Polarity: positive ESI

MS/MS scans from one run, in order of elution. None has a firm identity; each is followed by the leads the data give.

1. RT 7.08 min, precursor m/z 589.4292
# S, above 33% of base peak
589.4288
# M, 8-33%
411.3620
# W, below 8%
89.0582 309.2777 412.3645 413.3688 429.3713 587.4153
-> Ion formula probably C30H62NaO9+. Another ion of the same compound would help confirm this.

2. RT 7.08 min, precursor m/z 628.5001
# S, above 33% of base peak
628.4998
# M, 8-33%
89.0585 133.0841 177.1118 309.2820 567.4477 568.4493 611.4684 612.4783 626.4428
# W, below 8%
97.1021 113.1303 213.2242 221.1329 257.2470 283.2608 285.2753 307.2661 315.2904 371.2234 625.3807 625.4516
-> Likely formula C32H66O10 ([M+NH4]+, ion C32H70NO10+).

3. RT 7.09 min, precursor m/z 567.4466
# S, above 33% of base peak
89.0586 [C4H9O2+] 133.0857 [C6H13O3+] 177.1123 [C8H17O4+] 285.2797 567.4458 [C30H63O9+ (precursor)]
# M, 8-33%
85.1006 [C6H13+] 197.2283 221.1389 241.2536 265.1656 286.2800 309.2804 327.2005 [C14H31O8+] 329.3056 371.2311 523.4186 [C28H59O8+ loss of C2H4O]
# W, below 8%
90.0611 99.1152 111.1180 117.0904 [C6H13O2+] 283.1715 310.2839
-> Likely formula C30H62O9 ([M+H]+, ion C30H63O9+). This scan alone may not settle the call. Confidence 0.77.
Chance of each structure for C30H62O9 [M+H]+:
  CCCCCCCCCCCCCCOCCOCCOCCOCCOCCOCCOCCOCCO (32%)
  other (68%)

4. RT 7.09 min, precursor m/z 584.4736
# S, above 33% of base peak
89.0582 567.4454 [C30H63O9+ loss of NH3] 584.4723 [C30H66NO9+ (precursor)]
# M, 8-33%
133.0856 [C6H13O3+] 177.1108 [C8H17O4+] 309.2791 568.4536
# W, below 8%
85.1003 [C6H13+] 97.1017 [C7H13+] 99.1180 134.0864 197.2251 [C14H29+] 221.1353 265.1630 [C12H25O6+] 285.2755 310.2808 367.2304 371.2264 [C16H35O9+] 523.4149 569.4470 581.3665 582.3589
-> [M+NH4]+ of C30H62O9; a weak lead is CCCCCCCCCCCCCCOCCOCCOCCOCCOCCOCCOCCOCCO or something close to it. This scan alone may not settle the call. Confidence 0.62.
Chance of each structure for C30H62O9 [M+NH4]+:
  CCCCCCCCCCCCCCOCCOCCOCCOCCOCCOCCOCCOCCO (62%)
  other (38%)

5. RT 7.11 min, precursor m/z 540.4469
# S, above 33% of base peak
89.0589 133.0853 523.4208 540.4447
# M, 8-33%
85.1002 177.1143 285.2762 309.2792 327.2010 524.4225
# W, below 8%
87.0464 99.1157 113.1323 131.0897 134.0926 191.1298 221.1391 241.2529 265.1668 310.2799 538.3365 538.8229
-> Ion formula C28H62NO8+; adduct and structure open.

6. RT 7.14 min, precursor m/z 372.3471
# S, above 33% of base peak
106.0859 [C4H12NO2+] 372.3468 [C22H46NO3+ (precursor)]
# M, 8-33%
88.0746 [C4H10NO+] 311.2933 [C20H39O2+ loss of C2H7NO]
# W, below 8%
107.0898 354.3391 355.3377 370.3000
-> [M+H]+ of C22H45NO3; probably N,N-bis(2-hydroxyethyl)octadecanamide, CCCCCCCCCCCCCCCCCC(=O)N(CCO)CCO or a near isomer. Likely class: Fatty Acyls. Confidence 0.77.
Chance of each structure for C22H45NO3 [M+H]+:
  N,N-bis(2-hydroxyethyl)octadecanamide, CCCCCCCCCCCCCCCCCC(=O)N(CCO)CCO (77%)
  other (23%)

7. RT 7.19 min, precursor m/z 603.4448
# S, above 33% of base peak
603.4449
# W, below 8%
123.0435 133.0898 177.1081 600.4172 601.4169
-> Ion formula probably C31H64NaO9+. Another ion of the same compound would help confirm this.

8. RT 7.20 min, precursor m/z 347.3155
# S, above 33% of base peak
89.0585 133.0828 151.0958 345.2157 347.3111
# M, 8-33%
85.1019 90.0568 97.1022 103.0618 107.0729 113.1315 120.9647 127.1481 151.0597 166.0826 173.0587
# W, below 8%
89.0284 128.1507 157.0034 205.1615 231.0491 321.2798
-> Small ions: 127.1481 C9H19+, 113.1315 C8H17+.

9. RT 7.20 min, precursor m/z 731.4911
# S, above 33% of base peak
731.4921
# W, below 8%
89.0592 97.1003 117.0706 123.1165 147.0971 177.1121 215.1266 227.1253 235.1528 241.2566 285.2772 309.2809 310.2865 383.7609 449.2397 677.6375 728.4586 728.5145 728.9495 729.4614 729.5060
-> Small ions: 123.1165 C9H15+, 97.1003 C7H13+, 89.0592 C4H9O2+. Often a marker: 89.0592 (polyethylene glycol unit); isomers are possible.

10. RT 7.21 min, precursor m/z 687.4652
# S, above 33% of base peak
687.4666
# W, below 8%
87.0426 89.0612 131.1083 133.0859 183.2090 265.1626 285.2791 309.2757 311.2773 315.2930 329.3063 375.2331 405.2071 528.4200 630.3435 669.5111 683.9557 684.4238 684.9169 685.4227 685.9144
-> Small ions: 133.0859 C6H13O3+. Often a marker: 133.0859 (polyethylene glycol unit); isomers are possible.

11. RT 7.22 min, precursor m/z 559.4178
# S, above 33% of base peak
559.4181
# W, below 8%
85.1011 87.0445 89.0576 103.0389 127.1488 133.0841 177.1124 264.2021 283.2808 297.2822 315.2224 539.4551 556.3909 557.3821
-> Ion formula probably C29H60NaO8+. This scan alone may not settle the call.

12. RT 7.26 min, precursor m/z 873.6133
# S, above 33% of base peak
283.2628 [C18H35O2+]
# M, 8-33%
133.0868 284.2669 869.6116 870.5513 871.0577 871.5542 873.6073 [C44H89O16+ (precursor)]
# W, below 8%
89.0590 [C4H9O2+] 177.1153 215.1286 221.1364 285.2626 309.1917 371.3167 397.2453 441.2662 459.3737 870.0519 870.6112 872.0445
-> Ion formula probably C44H89O16+. Another ion of the same compound would help confirm this. Confidence 0.68.

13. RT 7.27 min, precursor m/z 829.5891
# S, above 33% of base peak
283.2626 [C18H35O2+]
# M, 8-33%
284.2642 825.5804 826.5294 827.0306 827.5304 829.5872 [C42H85O15+ (precursor)]
# W, below 8%
87.0434 89.0566 133.0857 [C6H13O3+] 161.1179 177.1105 184.0719 221.1397 309.1906 826.5815
-> Ion formula probably C42H85O15+. Another ion of the same compound would help confirm this. Confidence 0.72.

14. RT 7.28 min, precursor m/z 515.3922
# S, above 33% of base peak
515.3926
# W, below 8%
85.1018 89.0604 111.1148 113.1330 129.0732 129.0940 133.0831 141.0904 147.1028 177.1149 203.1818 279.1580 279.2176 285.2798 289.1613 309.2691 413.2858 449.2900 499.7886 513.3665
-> Ion formula probably C27H56NaO7+. This scan alone may not settle the call.

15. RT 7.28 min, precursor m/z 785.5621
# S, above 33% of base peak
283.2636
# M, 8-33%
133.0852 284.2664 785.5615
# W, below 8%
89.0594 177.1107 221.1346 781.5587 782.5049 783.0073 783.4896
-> Ion formula probably C40H81O14+. Another ion of the same compound would help confirm this.
